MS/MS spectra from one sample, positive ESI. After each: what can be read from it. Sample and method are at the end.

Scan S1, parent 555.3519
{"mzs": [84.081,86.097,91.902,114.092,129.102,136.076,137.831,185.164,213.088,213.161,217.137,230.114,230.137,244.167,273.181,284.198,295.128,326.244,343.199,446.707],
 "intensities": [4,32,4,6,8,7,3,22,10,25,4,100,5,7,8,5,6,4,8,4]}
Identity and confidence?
Low-mass fragments fit 136.076 C8H10NO+, 114.092 C6H12NO+, 86.097 C5H12N+. Often a marker: 86.097 (leucine or isoleucine immonium); isomers are possible. Eluted at 2.3 min.

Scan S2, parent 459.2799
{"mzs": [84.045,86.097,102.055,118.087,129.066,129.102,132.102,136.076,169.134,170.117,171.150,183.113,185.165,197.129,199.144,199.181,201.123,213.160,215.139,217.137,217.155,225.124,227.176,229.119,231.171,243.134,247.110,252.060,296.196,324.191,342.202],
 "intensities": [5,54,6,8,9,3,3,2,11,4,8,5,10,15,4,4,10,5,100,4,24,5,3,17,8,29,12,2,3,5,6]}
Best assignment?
Ion C21H39N4O7+, likely [M+H]+ of C21H38N4O7; structure open. (p = 0.85). Eluted at 2.3 min.
Peak formulas, by exact mass: 84.045 = C4H6NO+; 86.097 = C5H12N+; 102.055 = C4H8NO2+; 118.087 = C5H12NO2+; 129.066 = C5H9N2O2+; 169.134 = C9H17N2O+; 171.150 = C9H19N2O+; 183.113 = C9H15N2O2+; 185.165 = C10H21N2O+; 197.129 = C10H17N2O2+; 199.181 = C11H23N2O+; 201.123 = C9H17N2O3+; 213.160 = C11H21N2O2+; 215.139 = C10H19N2O3+; 217.155 = C10H21N2O3+; 225.124 = C11H17N2O3+; 229.119 = C10H17N2O4+; 231.171 = C11H23N2O3+; 243.134 = C11H19N2O4+; 247.110 = C16H13N3+•; 324.191 = C16H26N3O4+; 342.202 = C16H28N3O5+

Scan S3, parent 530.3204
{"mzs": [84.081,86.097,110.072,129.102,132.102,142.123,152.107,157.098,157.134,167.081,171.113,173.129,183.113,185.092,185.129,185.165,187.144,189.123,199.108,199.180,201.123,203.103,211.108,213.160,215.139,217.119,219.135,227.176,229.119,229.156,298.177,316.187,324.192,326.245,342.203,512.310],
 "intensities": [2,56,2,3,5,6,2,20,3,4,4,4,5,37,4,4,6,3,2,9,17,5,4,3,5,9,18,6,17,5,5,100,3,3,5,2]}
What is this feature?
Tentatively CCC(C)C(N)C(=O)NC(C(=O)N1CCCC1C(=O)NC(CO)C(=O)NC(CC(C)C)C(=O)O)C(C)O or a related isomer (C24H43N5O8, [M+H]+). (p = 0.51). Eluted at 2.4 min.
Peak formulas, by exact mass: 86.097 = C5H12N+; 132.102 = C6H14NO2+; 142.123 = C8H16NO+; 157.098 = C7H13N2O2+; 171.113 = C8H15N2O2+; 183.113 = C9H15N2O2+; 185.092 = C8H13N2O3+; 185.129 = C9H17N2O2+; 185.165 = C10H21N2O+; 187.144 = C9H19N2O2+; 199.180 = C11H23N2O+; 201.123 = C9H17N2O3+; 203.103 = C8H15N2O4+; 215.139 = C10H19N2O3+; 217.119 = C9H17N2O4+; 219.135 = C9H19N2O4+; 227.176 = C12H23N2O2+; 229.119 = C10H17N2O4+; 229.156 = C11H21N2O3+; 298.177 = C14H24N3O4+; 316.187 = C14H26N3O5+; 342.203 = C16H28N3O5+

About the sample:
Organism: Bacillus subtilis
Mass spectrometer: Q Exactive
Title: Bacillus-Fungus interaction IV
